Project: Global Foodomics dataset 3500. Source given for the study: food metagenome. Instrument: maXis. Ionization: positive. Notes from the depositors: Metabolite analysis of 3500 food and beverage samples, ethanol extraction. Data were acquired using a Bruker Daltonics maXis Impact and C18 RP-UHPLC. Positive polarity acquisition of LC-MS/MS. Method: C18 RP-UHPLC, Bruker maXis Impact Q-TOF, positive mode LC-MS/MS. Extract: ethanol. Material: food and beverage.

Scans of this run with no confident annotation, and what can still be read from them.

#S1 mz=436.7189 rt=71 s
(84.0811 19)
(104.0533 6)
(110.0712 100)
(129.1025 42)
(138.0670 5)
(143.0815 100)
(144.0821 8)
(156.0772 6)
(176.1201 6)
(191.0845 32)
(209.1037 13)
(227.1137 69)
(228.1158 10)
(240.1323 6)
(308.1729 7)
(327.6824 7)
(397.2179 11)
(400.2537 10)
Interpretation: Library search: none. Formula: undetermined. Small ions: 143.0815 C6H11N2O2+, 129.1025 C6H13N2O+, 84.0811 C5H10N+. Commonly read as 84.0811 (lysine or pipecolate immonium), though other structures fit.

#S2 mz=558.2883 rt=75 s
(147.0765 31) "C5H11N2O3+"
(174.0861 11)
(184.0700 7)
(202.0834 12)
(213.1223 4)
(227.1028 8)
(244.0844 5)
(244.1287 100) "C10H18N3O4+"
(245.1313 14)
(297.1544 7)
(298.1440 6) "C18H20NO3+"
(309.1814 21) "C16H25N2O4+"
(315.1662 11)
(339.1918 4) "C17H27N2O5+"
(357.2033 8) "C17H29N2O6+"
(375.2099 5) "C12H31N4O9+ (C11H9N3 lost)"
Interpretation: Ion formula probably C23H40N7O9+. The call may need more than this one scan. (p = 0.54)

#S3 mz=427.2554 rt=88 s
(70.0655 5) "C4H8N+"
(86.0956 12) "C5H12N+"
(136.0754 100) "C8H10NO+"
(137.0778 17)
(148.0629 6)
(183.1498 14) "C10H19N2O+"
(211.1435 9) "C11H19N2O2+"
(217.1189 35) "C9H17N2O4+"
(218.1215 6)
(249.1628 12)
(250.1637 6)
(261.1461 10)
(314.1709 39) "C14H24N3O5+ (C6H11NO lost)"
(315.1759 5)
Interpretation: Ion formula probably C20H35N4O6+. (p = 0.52)

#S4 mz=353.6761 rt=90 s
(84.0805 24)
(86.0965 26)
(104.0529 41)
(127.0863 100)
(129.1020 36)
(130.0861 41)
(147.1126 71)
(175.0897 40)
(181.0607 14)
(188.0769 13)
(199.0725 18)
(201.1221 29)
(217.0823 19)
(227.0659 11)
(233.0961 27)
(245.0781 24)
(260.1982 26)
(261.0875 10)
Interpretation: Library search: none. Formula: undetermined. Small ions: 147.1126 C6H15N2O2+, 86.0965 C5H12N+, 84.0805 C5H10N+. Commonly read as 86.0965 (leucine or isoleucine immonium), 84.0805 (lysine or pipecolate immonium), though other structures fit.

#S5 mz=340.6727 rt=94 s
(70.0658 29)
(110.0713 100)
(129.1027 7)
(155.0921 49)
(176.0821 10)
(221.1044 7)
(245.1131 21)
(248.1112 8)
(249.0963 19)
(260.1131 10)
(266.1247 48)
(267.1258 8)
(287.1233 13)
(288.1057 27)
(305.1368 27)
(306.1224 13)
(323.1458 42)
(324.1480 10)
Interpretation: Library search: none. Formula: undetermined. Small ions: 129.1027 C6H13N2O+, 70.0658 C4H8N+. Commonly read as 70.0658 (proline immonium), though other structures fit.

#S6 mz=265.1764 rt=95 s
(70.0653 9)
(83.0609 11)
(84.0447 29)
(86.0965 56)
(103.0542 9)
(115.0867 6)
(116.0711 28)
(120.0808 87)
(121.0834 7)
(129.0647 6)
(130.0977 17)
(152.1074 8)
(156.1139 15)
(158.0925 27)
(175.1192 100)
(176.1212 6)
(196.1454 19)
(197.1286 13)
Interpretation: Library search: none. Formula: undetermined. Small ions: 116.0711 C5H10NO2+, 115.0867 C5H11N2O+, 86.0965 C5H12N+, 70.0653 C4H8N+. Commonly read as 86.0965 (leucine or isoleucine immonium), though other structures fit.

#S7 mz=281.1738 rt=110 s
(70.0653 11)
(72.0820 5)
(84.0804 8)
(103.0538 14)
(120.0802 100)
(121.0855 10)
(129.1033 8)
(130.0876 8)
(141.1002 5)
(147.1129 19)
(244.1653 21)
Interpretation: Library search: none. Formula: undetermined. Small ions: 147.1129 C6H15N2O2+, 103.0538 C8H7+, 84.0804 C5H10N+, 70.0653 C4H8N+.

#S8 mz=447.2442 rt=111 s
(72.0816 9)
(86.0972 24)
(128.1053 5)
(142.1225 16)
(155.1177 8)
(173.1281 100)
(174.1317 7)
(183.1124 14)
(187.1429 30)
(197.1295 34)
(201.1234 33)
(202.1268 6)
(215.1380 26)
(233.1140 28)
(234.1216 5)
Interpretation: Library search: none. Formula: undetermined. Small ions: 86.0972 C5H12N+, 72.0816 C4H10N+. Commonly read as 86.0972 (leucine or isoleucine immonium), though other structures fit.

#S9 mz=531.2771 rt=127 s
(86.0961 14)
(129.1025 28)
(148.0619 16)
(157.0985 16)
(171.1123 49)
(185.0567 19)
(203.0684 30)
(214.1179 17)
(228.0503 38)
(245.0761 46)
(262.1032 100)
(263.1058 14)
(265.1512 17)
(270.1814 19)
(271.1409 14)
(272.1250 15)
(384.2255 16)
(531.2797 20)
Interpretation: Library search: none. Formula: undetermined. Small ions: 129.1025 C6H13N2O+, 86.0961 C5H12N+.

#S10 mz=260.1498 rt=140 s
(84.0818 5)
(103.0537 11) "C8H7+ (C4H15NO5 lost)"
(116.0705 29) "C5H10NO2+ (C7H12O3 lost)"
(120.0805 100)
(121.0862 5)
(129.1006 5)
Interpretation: Ion formula probably C12H22NO5+. Likely class: Carboxylic acids and derivatives. (p = 0.66)

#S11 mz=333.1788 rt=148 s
(84.0816 26) "C5H10N+"
(86.0967 21) "C5H12N+"
(102.0525 5)
(105.0330 5) "C7H5O+"
(110.0714 8)
(120.0796 46)
(121.0835 8)
(129.1022 100) "C6H13N2O+"
(130.1058 7)
(148.0607 7) "C5H10NO4+ (C11H16NNa lost)"
(149.0616 30)
(240.1357 15) "C14H19NNaO+ (C2H7NO3 lost)"
(258.1516 5)
(295.1296 9)
(304.1675 8)
Interpretation: Ion formula probably C16H26N2NaO4+. (p = 0.61)

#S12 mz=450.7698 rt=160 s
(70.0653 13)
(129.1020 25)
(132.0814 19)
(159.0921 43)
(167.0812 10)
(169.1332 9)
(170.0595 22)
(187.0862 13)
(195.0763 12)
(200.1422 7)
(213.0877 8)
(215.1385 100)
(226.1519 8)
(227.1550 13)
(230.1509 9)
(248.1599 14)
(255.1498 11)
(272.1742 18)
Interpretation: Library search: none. Formula: undetermined. Small ions: 132.0814 C9H10N+, 70.0653 C4H8N+.

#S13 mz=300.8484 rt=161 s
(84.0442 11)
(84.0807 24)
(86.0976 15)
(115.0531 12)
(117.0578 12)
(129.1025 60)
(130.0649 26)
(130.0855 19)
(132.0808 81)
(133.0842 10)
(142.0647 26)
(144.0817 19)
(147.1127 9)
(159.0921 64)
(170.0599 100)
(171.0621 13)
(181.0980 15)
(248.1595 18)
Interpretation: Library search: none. Formula: undetermined. Small ions: 84.0807 C5H10N+, 84.0442 C4H6NO+. Commonly read as 84.0807 (lysine or pipecolate immonium), though other structures fit.

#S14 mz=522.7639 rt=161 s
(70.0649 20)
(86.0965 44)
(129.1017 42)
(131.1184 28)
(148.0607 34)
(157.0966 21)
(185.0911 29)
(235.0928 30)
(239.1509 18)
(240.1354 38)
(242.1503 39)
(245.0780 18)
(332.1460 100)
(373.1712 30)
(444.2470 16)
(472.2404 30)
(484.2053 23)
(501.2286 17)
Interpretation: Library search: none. Formula: undetermined. Small ions: 131.1184 C6H15N2O+, 86.0965 C5H12N+, 70.0649 C4H8N+. Commonly read as 86.0965 (leucine or isoleucine immonium), 70.0649 (proline immonium), though other structures fit.

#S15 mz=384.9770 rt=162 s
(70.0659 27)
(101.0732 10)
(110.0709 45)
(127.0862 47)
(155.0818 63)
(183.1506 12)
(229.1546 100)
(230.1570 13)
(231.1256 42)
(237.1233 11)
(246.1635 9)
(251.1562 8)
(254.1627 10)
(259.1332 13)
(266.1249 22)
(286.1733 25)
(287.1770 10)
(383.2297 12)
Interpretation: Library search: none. Formula: undetermined. Small ions: 110.0709 C5H8N3+, 70.0659 C4H8N+. Commonly read as 110.0709 (histidine immonium), 70.0659 (proline immonium), though other structures fit.

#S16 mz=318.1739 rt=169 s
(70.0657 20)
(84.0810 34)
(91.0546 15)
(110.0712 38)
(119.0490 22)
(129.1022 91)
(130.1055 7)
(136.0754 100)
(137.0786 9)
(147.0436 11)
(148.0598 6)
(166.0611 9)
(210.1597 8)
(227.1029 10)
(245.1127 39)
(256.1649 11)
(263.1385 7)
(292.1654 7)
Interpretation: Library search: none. Formula: undetermined. Small ions: 91.0546 C7H7+, 84.0810 C5H10N+, 70.0657 C4H8N+. Commonly read as 91.0546 (benzyl or tropylium), 84.0810 (lysine or pipecolate immonium), 70.0657 (proline immonium), though other structures fit.

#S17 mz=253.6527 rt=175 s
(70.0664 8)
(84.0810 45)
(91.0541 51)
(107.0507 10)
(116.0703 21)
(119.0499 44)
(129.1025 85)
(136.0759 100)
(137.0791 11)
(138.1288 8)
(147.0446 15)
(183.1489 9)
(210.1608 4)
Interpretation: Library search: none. Formula: undetermined.

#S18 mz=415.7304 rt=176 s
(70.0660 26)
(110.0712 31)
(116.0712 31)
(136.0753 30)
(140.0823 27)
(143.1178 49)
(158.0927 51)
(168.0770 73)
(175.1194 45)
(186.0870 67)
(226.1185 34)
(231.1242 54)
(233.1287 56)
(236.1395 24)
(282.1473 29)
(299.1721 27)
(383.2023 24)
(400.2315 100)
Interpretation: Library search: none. Formula: undetermined. Small ions: 116.0712 C5H10NO2+, 70.0660 C4H8N+. Commonly read as 70.0660 (proline immonium), though other structures fit.

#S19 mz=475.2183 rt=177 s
(88.0394 34) "C3H6NO2+"
(104.0529 23)
(127.0864 31) "C6H11N2O+"
(129.1031 33) "C6H13N2O+"
(130.0867 37) "C6H12NO2+"
(133.0602 100) "C4H9N2O3+"
(147.1127 81) "C6H15N2O2+"
(175.0901 47)
(181.0605 20) "C8H9N2O3+"
(203.0853 23) "C16H11+"
(210.0399 18) "C9H8NO5+"
(227.0664 29) "C9H11N2O5+"
(244.0928 46) "C9H14N3O5+"
(245.0762 23) "C9H13N2O6+"
(260.1973 61)
(375.2246 21)
(376.1185 47)
(447.1555 22)
Interpretation: Ion formula probably C23H31N4O7+. The call may need more than this one scan. (p = 0.58)

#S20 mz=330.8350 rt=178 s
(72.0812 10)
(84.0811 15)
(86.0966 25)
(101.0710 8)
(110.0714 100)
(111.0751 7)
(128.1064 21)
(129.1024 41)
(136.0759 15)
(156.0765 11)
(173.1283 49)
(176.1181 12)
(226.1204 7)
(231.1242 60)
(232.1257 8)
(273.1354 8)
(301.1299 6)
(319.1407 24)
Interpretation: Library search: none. Formula: undetermined. Small ions: 129.1024 C6H13N2O+, 101.0710 C4H9N2O+, 86.0966 C5H12N+, 84.0811 C5H10N+, 72.0812 C4H10N+. Commonly read as 86.0966 (leucine or isoleucine immonium), 84.0811 (lysine or pipecolate immonium), though other structures fit.

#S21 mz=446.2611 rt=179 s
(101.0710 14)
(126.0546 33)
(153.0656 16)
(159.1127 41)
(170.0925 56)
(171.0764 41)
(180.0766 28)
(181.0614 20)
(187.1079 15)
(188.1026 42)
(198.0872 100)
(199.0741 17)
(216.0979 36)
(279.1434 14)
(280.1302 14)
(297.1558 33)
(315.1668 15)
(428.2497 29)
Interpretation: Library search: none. Formula candidates: C19H36N5O7+ 0.28. Losses from the precursor: H2O to 428.2497. Small ions: 171.0764 C7H11N2O3+, 101.0710 C4H9N2O+.

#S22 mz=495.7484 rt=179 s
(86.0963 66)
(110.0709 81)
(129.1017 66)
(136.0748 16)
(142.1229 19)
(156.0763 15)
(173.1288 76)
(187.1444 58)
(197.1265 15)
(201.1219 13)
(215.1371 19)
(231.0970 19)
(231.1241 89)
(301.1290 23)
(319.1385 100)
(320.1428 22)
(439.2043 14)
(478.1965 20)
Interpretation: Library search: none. Formula: undetermined. Small ions: 156.0763 C6H10N3O2+, 142.1229 C8H16NO+, 110.0709 C5H8N3+, 86.0963 C5H12N+. Commonly read as 110.0709 (histidine immonium), 86.0963 (leucine or isoleucine immonium), though other structures fit.

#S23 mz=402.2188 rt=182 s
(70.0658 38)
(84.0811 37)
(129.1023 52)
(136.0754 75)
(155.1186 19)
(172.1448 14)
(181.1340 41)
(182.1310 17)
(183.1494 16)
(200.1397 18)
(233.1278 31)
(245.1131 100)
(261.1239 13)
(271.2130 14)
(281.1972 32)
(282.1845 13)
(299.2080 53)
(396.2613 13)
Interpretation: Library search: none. Formula: undetermined. Small ions: 155.1186 C8H15N2O+, 84.0811 C5H10N+, 70.0658 C4H8N+. Commonly read as 84.0811 (lysine or pipecolate immonium), 70.0658 (proline immonium), though other structures fit.

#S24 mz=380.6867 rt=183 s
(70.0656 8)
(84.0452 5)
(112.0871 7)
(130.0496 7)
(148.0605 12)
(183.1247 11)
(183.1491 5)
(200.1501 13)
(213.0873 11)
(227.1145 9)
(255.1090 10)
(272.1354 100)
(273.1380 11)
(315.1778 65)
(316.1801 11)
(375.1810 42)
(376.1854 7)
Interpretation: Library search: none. Formula: undetermined. Small ions: 130.0496 C5H8NO3+, 70.0656 C4H8N+.

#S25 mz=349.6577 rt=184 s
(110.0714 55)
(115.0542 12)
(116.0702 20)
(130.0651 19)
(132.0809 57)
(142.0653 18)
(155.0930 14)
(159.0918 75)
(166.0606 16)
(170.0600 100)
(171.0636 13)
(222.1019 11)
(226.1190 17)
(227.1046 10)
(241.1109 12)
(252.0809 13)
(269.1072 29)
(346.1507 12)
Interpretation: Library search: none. Formula: undetermined. Small ions: 142.0653 C10H8N+, 132.0809 C9H10N+, 130.0651 C9H8N+, 116.0702 C5H10NO2+, 115.0542 C9H7+. Commonly read as 130.0651 (indole methylene), though other structures fit.
